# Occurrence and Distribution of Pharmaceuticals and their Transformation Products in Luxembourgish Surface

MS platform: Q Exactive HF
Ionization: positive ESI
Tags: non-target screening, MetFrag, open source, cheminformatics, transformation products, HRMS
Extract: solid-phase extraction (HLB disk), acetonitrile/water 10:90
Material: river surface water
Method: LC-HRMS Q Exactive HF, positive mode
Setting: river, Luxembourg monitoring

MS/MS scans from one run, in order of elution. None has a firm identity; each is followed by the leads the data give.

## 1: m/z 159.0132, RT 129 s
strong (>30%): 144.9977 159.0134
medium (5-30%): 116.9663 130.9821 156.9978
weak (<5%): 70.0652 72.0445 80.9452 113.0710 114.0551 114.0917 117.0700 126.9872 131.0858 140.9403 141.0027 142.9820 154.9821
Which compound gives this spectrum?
Neutral losses: C2H4 to 130.9821, C3H6 to 116.9663.

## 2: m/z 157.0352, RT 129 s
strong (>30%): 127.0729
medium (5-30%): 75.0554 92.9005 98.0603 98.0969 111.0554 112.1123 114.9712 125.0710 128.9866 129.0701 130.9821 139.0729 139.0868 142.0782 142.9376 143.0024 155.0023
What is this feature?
Best ion formula, uncertain: C4H13O2S2+. This ion alone may not settle the call.

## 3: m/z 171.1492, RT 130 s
strong (>30%): 89.0711 [C3H9N2O+ (C6H10 lost)] 171.1494 [C9H19N2O+ precursor]
medium (5-30%): 72.0446 [C3H6NO+ (C6H13N lost)] 83.0857 [C6H11+ (C3H8N2O lost)] 157.0181
weak (<5%): 55.0545 57.0701 84.0810 100.0758 [C5H10NO+ (C4H9N lost)] 125.0711 126.0916 127.0618 128.9866 143.0024 143.0858 153.0659 153.1024 155.0024
Best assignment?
Tentatively 3-Cyclohexyl-1,1-dimethylurea, CN(C)C(=O)NC1CCCCC1 (C9H18N2O, [M+H]+).
Ranked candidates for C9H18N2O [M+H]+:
  3-Cyclohexyl-1,1-dimethylurea, CN(C)C(=O)NC1CCCCC1 0.51
  not listed 0.49
